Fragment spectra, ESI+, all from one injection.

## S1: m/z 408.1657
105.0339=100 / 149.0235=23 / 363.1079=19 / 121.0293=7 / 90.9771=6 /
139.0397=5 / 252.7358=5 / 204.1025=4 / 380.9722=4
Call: Ion formula probably C20H26NO8+. Confidence 0.86. Observed at 20.2 min.
Fragment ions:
105.0339: C7H5O+
121.0293: C7H5O2+
139.0397: C7H7O3+
149.0235: C8H5O3+
204.1025: C12H14NO2+
363.1079: C18H19O8+ (C2H7N lost)
Chance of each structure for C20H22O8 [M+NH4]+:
1,6-Dibenzoyl-mannitol, O=C(OCC(O)C(O)C(O)C(O)COC(=O)c1ccccc1)c1ccccc1 0.13
something else 0.87

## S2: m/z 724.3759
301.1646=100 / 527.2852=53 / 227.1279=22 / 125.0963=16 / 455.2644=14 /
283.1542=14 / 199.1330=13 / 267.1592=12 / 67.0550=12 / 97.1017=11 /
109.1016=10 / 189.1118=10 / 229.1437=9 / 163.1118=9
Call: Likely formula C33H54O16 ([M+NH4]+, ion C33H58NO16+). Confidence 0.86. Observed at 19.6 min.
Fragment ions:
67.0550: C5H7+
97.1017: C7H13+
109.1016: C8H13+
125.0963: C8H13O+
163.1118: C11H15O+
189.1118: C9H17O4+
199.1330: C11H19O3+
227.1279: C12H19O4+
229.1437: C12H21O4+
267.1592: C15H23O4+
283.1542: C15H23O5+
301.1646: C15H25O6+
455.2644: C24H39O8+
527.2852: C27H43O10+

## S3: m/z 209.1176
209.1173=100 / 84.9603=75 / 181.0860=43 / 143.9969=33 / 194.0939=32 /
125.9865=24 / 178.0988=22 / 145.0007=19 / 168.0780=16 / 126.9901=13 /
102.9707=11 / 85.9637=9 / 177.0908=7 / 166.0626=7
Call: Likely formula C12H16O3 ([M+H]+, ion C12H17O3+). Observed at 18.8 min.

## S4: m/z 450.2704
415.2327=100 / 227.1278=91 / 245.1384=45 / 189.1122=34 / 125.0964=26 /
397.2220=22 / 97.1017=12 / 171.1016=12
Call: Ion formula probably C21H40NO9+. Observed at 19.4 min.
Fragment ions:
97.1017: C7H13+
125.0964: C8H13O+
171.1016: C9H15O3+
189.1122: C9H17O4+
227.1278: C12H19O4+
245.1384: C12H21O5+
397.2220: C21H33O7+ (2 H2O + NH3 lost)
415.2327: C21H35O8+ (H2O + NH3 lost)

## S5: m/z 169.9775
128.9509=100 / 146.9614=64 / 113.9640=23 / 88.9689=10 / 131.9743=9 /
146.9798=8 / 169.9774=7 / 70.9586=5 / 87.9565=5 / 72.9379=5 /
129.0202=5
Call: Reads as inorganic or metal-containing ion. Confidence 0.80. Observed at 19.2 min.

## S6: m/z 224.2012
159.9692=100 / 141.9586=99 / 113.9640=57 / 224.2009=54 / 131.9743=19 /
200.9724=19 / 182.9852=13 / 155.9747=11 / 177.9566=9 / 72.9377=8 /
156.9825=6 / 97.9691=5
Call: Reads as inorganic or metal-containing ion. Confidence 0.80. Observed at 19.0 min.

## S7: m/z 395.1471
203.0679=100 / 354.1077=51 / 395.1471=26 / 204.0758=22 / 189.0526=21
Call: Ion formula probably C21H24NaO6+. Confidence 0.85. Observed at 19.4 min.
Fragment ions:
189.0526: C9H10NaO3+
203.0679: C10H12NaO3+
204.0758: C10H13NaO3+•
354.1077: C18H19NaO6+•
395.1471: C21H24NaO6+ precursor

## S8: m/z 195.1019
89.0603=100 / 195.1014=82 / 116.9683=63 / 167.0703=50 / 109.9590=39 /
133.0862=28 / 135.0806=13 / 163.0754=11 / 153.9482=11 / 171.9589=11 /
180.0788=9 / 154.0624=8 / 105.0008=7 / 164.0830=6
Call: Likely formula C11H14O3 ([M+H]+, ion C11H15O3+). Confidence 0.82. Observed at 19.0 min.
Fragment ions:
135.0806: C9H11O+ (C2H4O2 lost)
163.0754: C10H11O2+ (CH4O lost)
167.0703: C9H11O3+ (C2H4 lost)
195.1014: C11H15O3+ precursor
Chance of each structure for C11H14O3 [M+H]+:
Methoxyeugenol, C=CCc1cc(OC)c(O)c(OC)c1 0.26
2,5-Dimethoxy-4-(2-propenyl)phenol, C=CCc1cc(OC)c(O)cc1OC 0.05
2-ethoxy-3-prop-2-enylbenzene-1,4-diol, C=CCc1c(O)ccc(O)c1OCC 0.05
something else 0.64

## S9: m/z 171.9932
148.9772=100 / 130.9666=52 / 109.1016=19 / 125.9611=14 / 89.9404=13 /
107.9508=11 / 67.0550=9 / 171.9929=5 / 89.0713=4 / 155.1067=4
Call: Reads as inorganic or metal-containing ion. Confidence 0.80. Observed at 19.0 min.

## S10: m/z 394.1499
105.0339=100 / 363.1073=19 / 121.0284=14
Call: Precursor loses CH5N to 363.1073. Tentative formulas, best first: C19H24NO8+, score 0.74. Assuming C19H24NO8+: fragments: 363.1073 C18H19O8+, 121.0284 C7H5O2+, 105.0339 C7H5O+. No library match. Observed at 20.2 min.

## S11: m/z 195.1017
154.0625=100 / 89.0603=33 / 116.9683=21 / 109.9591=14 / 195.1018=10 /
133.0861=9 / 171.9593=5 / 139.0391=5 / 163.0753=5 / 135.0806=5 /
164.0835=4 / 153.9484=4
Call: Tentatively Methoxyeugenol, C=CCc1cc(OC)c(O)c(OC)c1 or a related isomer (C11H14O3, [M+H]+). Likely class: Phenols. Confidence 0.62. Observed at 20.2 min.
Fragment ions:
135.0806: C9H11O+ (C2H4O2 lost)
139.0391: C7H7O3+ (C4H8 lost)
154.0625: C8H10O3+•
163.0753: C10H11O2+ (CH4O lost)
195.1018: C11H15O3+ precursor
Chance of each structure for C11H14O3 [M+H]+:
Methoxyeugenol, C=CCc1cc(OC)c(O)c(OC)c1 0.19
2,5-Dimethoxy-4-(2-propenyl)phenol, C=CCc1cc(OC)c(O)cc1OC 0.11
C=CCc1cc(O)c(OC)c(OC)c1 0.05
something else 0.65

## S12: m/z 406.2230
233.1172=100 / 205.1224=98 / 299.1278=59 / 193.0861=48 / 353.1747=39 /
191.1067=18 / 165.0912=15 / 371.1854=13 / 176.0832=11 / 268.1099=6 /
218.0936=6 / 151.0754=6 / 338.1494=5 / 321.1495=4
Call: Ion formula probably C22H32NO6+. Confidence 0.79. Observed at 19.1 min.
Fragment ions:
151.0754: C9H11O2+
165.0912: C10H13O2+
176.0832: C11H12O2+•
191.1067: C12H15O2+
193.0861: C11H13O3+
205.1224: C13H17O2+
233.1172: C14H17O3+
321.1495: C21H21O3+ (CH11NO3 lost)
353.1747: C22H25O4+ (2 H2O + NH3 lost)
371.1854: C22H27O5+ (H2O + NH3 lost)

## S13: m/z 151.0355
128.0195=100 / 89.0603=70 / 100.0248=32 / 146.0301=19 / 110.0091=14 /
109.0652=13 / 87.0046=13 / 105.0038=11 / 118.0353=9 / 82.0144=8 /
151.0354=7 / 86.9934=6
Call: Formula: undetermined. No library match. Observed at 18.7 min.

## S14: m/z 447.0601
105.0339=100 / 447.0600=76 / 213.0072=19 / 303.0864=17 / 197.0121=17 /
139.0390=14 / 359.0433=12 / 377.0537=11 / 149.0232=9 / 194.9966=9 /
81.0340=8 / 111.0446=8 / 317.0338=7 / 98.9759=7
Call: Low-mass fragments fit 149.0232 C8H5O3+, 139.0390 C7H7O3+, 111.0446 C6H7O2+, 81.0340 C5H5O+. Tentative formulas, best first: C17H19O12S+, score 0.21. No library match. Observed at 20.2 min.

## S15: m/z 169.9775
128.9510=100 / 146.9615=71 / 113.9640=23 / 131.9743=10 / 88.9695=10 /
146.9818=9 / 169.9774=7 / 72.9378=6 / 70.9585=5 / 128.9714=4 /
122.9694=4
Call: Reads as inorganic or metal-containing ion. Confidence 0.80. Observed at 19.6 min.

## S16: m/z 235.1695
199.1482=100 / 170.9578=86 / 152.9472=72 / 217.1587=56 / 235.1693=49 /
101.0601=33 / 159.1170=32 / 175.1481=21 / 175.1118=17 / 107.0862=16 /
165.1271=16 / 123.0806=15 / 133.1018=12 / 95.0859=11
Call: Likely formula C15H22O2 ([M+H]+, ion C15H23O2+). Confidence 0.72. Observed at 19.2 min.
Fragment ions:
95.0859: C7H11+
101.0601: C5H9O2+
107.0862: C8H11+
123.0806: C8H11O+
133.1018: C10H13+
159.1170: C12H15+ (C3H8O2 lost)
165.1271: C11H17O+ (C4H6O lost)
175.1118: C12H15O+ (C3H8O lost)
175.1481: C13H19+ (C2H4O2 lost)
199.1482: C15H19+ (2 H2O lost)
217.1587: C15H21O+ (H2O lost)
235.1693: C15H23O2+ precursor

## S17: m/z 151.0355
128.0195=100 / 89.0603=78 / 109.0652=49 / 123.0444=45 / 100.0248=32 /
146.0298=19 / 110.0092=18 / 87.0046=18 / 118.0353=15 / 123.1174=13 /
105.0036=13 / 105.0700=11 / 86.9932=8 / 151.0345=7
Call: Probably not a sample metabolite as such: magnesium adduct ion, MgC5H7N2O2+. Confidence 0.60. Observed at 19.8 min.

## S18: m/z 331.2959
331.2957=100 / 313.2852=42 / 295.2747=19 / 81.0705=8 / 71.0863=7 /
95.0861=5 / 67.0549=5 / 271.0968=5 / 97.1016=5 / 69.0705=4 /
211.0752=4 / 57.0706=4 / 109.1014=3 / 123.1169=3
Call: Ion formula probably C18H39N2O3+. Confidence 0.86. Observed at 19.1 min.
Fragment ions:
57.0706: C4H9+
67.0549: C5H7+
69.0705: C5H9+
71.0863: C5H11+
81.0705: C6H9+
95.0861: C7H11+
97.1016: C7H13+
109.1014: C8H13+
123.1169: C9H15+
295.2747: C18H35N2O+ (2 H2O lost)
313.2852: C18H37N2O2+ (H2O lost)
331.2957: C18H39N2O3+ precursor
Chance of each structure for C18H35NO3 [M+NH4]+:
N-palmitoylglycine, CCCCCCCCCCCCCCCC(=O)NCC(=O)O 0.18
something else 0.82

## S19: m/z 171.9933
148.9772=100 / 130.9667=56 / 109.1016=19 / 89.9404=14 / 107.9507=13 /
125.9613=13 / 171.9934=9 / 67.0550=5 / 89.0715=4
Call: Probably not a sample metabolite as such: iron adduct ion, FeC4H8N2O2+. Confidence 0.95. Observed at 19.5 min.

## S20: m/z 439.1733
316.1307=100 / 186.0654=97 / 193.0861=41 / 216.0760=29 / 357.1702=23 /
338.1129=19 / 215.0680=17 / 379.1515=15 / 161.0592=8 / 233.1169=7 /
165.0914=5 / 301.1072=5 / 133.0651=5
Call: Precursor loses C2H4O2 to 379.1515. Tentative formulas, best first: C23H28NaO7+, score 0.55. If right, neutral C23H28O7, [M+Na]+. Assuming C23H28NaO7+: fragment formulas: 379.1515 C21H24NaO5+, 357.1702 C21H25O5+, 301.1072 C17H17O5+, 233.1169 C14H17O3+, 215.0680 C11H12NaO3+, 193.0861 C11H13O3+, 165.0914 C10H13O2+, 161.0592 C10H9O2+, 133.0651 C9H9O+. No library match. Observed at 19.2 min.

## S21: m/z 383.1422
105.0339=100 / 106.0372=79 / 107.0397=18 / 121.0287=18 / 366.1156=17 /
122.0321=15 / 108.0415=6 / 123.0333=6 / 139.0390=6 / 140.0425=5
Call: Precursor loses NH3 to 366.1156. Low-mass fragments fit 139.0390 C7H7O3+. Formula: undetermined. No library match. Observed at 20.2 min.

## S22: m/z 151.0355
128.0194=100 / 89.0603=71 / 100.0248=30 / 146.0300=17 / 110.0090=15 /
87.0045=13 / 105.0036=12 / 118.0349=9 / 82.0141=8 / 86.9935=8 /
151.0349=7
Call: Probably not a sample metabolite as such: magnesium adduct ion, MgC5H7N2O2+. Confidence 0.60. Observed at 19.2 min.

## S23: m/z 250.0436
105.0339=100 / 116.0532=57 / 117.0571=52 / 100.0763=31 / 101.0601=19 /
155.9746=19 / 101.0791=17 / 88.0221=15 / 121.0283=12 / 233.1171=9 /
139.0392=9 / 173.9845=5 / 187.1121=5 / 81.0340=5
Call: Formula: undetermined. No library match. Observed at 20.2 min.

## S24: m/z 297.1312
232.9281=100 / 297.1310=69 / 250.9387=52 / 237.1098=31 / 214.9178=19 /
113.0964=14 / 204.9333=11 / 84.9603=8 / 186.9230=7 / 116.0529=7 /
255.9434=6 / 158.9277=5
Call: Likely formula C13H22O6 ([M+Na]+, ion C13H22NaO6+). Some main peaks are unassigned, so the spectrum may be mixed. Observed at 19.1 min.

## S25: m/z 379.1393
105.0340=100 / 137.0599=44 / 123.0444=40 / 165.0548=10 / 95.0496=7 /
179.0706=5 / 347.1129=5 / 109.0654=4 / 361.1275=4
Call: Tentatively cleistenediol C, COC1C=CC(OC(C)=O)C(OC(C)=O)C1(O)COC(=O)c1ccccc1 or a related isomer (C19H22O8, [M+H]+). Likely class: Benzene and substituted derivatives. Confidence 0.50. Observed at 19.6 min.
Fragment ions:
95.0496: C6H7O+
105.0340: C7H5O+
109.0654: C7H9O+
123.0444: C7H7O2+
137.0599: C8H9O2+
165.0548: C9H9O3+
179.0706: C10H11O3+
347.1129: C18H19O7+ (CH4O lost)
Chance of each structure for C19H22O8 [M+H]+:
cleistenediol C, COC1C=CC(OC(C)=O)C(OC(C)=O)C1(O)COC(=O)c1ccccc1 0.16
COC1OC2(CCC2OC(=O)c2ccccc2)C(OC(C)=O)C1OC(C)=O 0.12
COC1OC2(CC2COC(=O)c2ccccc2)C(OC(C)=O)C1OC(C)=O 0.06
C=C1OC(OC)C(COC(C)=O)C(OC(C)=O)C1OC(=O)c1ccccc1 0.05
something else 0.61

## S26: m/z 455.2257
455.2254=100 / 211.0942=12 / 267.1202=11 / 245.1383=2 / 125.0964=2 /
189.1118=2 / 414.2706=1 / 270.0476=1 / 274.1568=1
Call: Ion formula probably C21H36NaO9+. Observed at 19.1 min.
Fragment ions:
125.0964: C8H13O+
189.1118: C9H17O4+
211.0942: C9H16NaO4+
245.1383: C12H21O5+
267.1202: C12H20NaO5+
455.2254: C21H36NaO9+ precursor

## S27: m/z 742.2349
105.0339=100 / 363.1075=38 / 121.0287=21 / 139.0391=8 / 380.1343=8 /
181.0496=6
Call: Tentative formulas, best first: C36H40NO16+, score 0.75. Assuming C36H40NO16+: peaks explained: 380.1343 C18H22NO8+, 363.1075 C18H19O8+, 181.0496 C9H9O4+, 139.0391 C7H7O3+, 121.0287 C7H5O2+, 105.0339 C7H5O+. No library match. Observed at 20.2 min.

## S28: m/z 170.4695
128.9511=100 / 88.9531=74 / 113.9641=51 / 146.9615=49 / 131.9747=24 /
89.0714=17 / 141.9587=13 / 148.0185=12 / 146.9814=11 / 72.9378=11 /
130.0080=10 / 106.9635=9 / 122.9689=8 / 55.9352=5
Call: Reads as inorganic or metal-containing ion. Confidence 0.80. Observed at 19.5 min.

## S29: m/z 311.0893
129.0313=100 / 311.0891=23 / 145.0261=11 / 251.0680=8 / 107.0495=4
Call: Ion formula probably C16H16NaO5+. Confidence 0.68. Observed at 19.3 min.
Fragment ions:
107.0495: C7H7O+
129.0313: C7H6NaO+
145.0261: C7H6NaO2+
251.0680: C14H12NaO3+ (C2H4O2 lost)
311.0891: C16H16NaO5+ precursor
Chance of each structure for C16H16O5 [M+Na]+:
CC(=O)OC1C=CC=C(COC(=O)c2ccccc2)C1O 0.13
CC(=O)OC1C=CC=CC1(O)COC(=O)c1ccccc1 0.08
something else 0.79

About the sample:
Organism or sample type: Piper nigrum
Mass spectrometer: Q Exactive
Material: leaf
Title: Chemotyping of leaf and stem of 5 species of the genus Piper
Keywords: piper
Accession: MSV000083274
